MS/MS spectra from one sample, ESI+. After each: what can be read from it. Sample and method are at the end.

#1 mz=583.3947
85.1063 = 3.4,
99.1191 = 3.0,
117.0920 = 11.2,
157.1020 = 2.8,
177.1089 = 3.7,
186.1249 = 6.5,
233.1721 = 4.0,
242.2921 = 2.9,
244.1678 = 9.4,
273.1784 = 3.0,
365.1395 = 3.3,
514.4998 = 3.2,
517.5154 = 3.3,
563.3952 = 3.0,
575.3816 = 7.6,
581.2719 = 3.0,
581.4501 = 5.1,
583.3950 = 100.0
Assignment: Ion formula probably C34H56NaO6+. Another ion of the same compound would help confirm this. It comes off at 7.2 min.

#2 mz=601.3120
177.0281 = 0.9 <C4H11NaO4P+>,
179.0682 = 3.7 <C8H12NaO3+>,
231.0401 = 0.7,
259.0352 = 4.0,
260.0378 = 0.6,
315.0981 = 11.2,
316.1018 = 1.3,
443.1834 = 0.9,
471.1790 = 3.5,
472.1795 = 0.8,
499.2438 = 3.5,
500.2506 = 1.2,
501.2566 = 1.2 <C23H43NaO8P+>,
527.2393 = 6.1 <C24H41NaO9P+ loss of C4H10O>,
528.2457 = 1.3 <C24H42NaO9P+•>,
545.2499 = 5.8 <C24H43NaO10P+ loss of C4H8>,
546.2547 = 1.0,
601.3127 = 100.0 <C28H51NaO10P+ (precursor)>
Assignment: Likely formula C28H51O10P ([M+Na]+, ion C28H51NaO10P+). Estimated probability 0.84. It comes off at 7.3 min.

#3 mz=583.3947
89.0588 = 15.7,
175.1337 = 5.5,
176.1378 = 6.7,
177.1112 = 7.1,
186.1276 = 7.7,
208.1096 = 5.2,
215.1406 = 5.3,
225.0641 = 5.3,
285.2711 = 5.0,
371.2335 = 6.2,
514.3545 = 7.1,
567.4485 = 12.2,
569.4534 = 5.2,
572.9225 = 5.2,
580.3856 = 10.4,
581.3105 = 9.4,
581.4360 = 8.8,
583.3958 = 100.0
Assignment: Ion formula probably C34H56NaO6+. Another ion of the same compound would help confirm this. It comes off at 7.2 min.

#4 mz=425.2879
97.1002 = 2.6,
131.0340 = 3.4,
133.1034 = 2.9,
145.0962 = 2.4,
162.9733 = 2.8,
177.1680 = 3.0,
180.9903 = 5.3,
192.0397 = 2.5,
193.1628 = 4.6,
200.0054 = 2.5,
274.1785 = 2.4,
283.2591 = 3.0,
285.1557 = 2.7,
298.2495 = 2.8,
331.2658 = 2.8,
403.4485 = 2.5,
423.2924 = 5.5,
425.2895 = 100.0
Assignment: Ion formula probably C22H42NaO6+. This scan alone may not settle the call. It comes off at 7.3 min.

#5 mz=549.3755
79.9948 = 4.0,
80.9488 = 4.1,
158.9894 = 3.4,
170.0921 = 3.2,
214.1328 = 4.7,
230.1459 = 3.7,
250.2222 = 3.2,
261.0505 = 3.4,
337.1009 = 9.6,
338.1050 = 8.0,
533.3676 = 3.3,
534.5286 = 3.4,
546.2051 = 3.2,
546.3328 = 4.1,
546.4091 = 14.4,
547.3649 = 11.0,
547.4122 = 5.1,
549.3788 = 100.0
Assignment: Ion formula probably C32H53O7+. This scan alone may not settle the call. It comes off at 7.2 min.

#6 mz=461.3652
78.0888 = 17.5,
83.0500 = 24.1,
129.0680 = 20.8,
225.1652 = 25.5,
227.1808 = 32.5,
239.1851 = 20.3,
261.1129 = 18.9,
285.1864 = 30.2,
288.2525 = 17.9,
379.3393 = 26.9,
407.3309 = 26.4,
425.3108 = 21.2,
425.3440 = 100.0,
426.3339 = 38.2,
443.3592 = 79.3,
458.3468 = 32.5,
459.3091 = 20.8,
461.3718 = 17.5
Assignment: Ion formula probably C29H49O4+. This scan alone may not settle the call. It comes off at 7.1 min.

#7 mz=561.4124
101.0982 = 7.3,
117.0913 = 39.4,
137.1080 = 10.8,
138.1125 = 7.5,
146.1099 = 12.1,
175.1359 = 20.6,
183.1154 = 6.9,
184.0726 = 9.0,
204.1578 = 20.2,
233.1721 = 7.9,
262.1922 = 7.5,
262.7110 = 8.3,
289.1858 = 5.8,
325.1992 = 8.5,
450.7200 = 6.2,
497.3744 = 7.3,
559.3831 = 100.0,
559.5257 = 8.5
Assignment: Ion formula probably C34H57O6+. This scan alone may not settle the call. Much of the strong signal is not assigned to this ion. It comes off at 7.2 min.

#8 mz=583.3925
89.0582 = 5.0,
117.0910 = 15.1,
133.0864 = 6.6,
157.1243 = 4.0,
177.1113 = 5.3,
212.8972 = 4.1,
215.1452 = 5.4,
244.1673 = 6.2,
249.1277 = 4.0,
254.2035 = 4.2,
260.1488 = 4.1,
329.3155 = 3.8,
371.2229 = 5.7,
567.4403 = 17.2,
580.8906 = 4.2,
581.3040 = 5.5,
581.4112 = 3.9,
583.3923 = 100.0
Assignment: Low-mass fragments fit 133.0864 C6H13O3+, 117.0910 C6H13O2+. Possible markers: 133.0864 (polyethylene glycol unit). No formula scored well. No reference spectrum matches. It comes off at 7.2 min.

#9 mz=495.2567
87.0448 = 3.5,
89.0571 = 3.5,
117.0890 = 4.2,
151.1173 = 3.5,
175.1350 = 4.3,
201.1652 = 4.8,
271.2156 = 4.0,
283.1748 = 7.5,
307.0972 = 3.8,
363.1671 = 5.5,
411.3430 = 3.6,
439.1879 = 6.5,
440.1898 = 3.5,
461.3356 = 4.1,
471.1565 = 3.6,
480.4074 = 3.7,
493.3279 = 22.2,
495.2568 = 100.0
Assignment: Low-mass fragments fit 87.0448 C4H7O2+. No formula scored well. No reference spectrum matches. It comes off at 7.2 min.

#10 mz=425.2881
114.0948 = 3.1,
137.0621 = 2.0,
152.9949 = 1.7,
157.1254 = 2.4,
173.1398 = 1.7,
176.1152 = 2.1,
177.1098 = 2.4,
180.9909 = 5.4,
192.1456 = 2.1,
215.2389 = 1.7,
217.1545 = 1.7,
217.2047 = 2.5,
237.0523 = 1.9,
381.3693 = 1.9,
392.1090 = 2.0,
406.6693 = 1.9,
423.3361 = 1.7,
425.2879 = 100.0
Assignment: Ion formula probably C22H42NaO6+. This scan alone may not settle the call. It comes off at 7.3 min.

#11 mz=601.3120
177.0270 = 0.9,
179.0684 = 2.4 <C8H12NaO3+>,
180.0708 = 0.8,
259.0353 = 3.8,
315.0980 = 12.5,
316.1010 = 1.6,
471.1768 = 3.5 <C20H33NaO9P+>,
472.1783 = 1.3,
499.2423 = 2.9,
500.2480 = 1.3,
501.2610 = 1.5,
502.2559 = 1.0,
527.2415 = 3.3,
528.2455 = 2.1 <C24H42NaO9P+•>,
545.2476 = 4.2 <C24H43NaO10P+ loss of C4H8>,
546.2560 = 1.7,
599.4294 = 0.9,
601.3121 = 100.0 <C28H51NaO10P+ (precursor)>
Assignment: Likely formula C28H51O10P ([M+Na]+, ion C28H51NaO10P+). Estimated probability 0.83. It comes off at 7.3 min.

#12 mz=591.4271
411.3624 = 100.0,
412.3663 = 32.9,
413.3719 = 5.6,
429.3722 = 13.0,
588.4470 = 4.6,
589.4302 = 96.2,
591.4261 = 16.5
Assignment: Ion formula probably C35H59O7+. This scan alone may not settle the call. It comes off at 7.1 min.

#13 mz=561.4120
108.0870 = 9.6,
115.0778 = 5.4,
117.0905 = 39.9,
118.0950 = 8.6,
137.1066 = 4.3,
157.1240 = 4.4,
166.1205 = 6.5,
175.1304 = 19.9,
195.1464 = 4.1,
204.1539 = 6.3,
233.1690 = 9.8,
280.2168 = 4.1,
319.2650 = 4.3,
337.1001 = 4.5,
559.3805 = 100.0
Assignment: Ion formula probably C34H57O6+. This scan alone may not settle the call. Much of the strong signal is not assigned to this ion. It comes off at 7.2 min.

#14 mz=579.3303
145.0048 = 9.8 <C5H6O3P+>,
152.9967 = 16.4,
180.9892 = 55.3 <C4H6O6P+>,
188.9944 = 24.3 <C6H6O5P+>,
198.9996 = 14.1 <C4H8O7P+>,
207.0067 = 13.1,
216.9891 = 13.4 <C7H6O6P+>,
219.0091 = 7.5,
235.0004 = 55.4 <C7H8O7P+>,
237.0524 = 9.0 <C8H14O6P+>,
244.9840 = 18.8 <C8H6O7P+>,
262.9950 = 100.0 <C8H8O8P+>,
293.1150 = 9.3 <C12H22O6P+>,
319.0561 = 11.1,
449.1941 = 32.1 <C20H34O9P+>,
505.2562 = 22.7 <C24H42O9P+ loss of C4H10O>,
523.2642 = 17.4 <C24H44O10P+ loss of C4H8>,
579.3311 = 42.8 <C28H52O10P+ (precursor)>
Assignment: Ion formula probably C28H52O10P+. Estimated probability 0.67. It comes off at 7.3 min.

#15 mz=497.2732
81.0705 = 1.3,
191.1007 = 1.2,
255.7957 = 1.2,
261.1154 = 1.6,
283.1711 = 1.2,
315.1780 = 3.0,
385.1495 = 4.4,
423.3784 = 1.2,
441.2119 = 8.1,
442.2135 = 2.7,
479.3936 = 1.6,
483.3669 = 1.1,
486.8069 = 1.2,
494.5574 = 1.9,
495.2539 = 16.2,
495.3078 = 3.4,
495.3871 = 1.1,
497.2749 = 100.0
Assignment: Precursor loses C4H8 to 441.2119. Low-mass fragments fit 81.0705 C6H9+. No formula scored well. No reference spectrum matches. It comes off at 7.2 min.

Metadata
Species: Homo sapiens
Acquired on: maXis
Study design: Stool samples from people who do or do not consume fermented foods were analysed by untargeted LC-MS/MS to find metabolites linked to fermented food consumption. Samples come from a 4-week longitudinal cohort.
Material: feces
Title: Danone fermentation study
Accession: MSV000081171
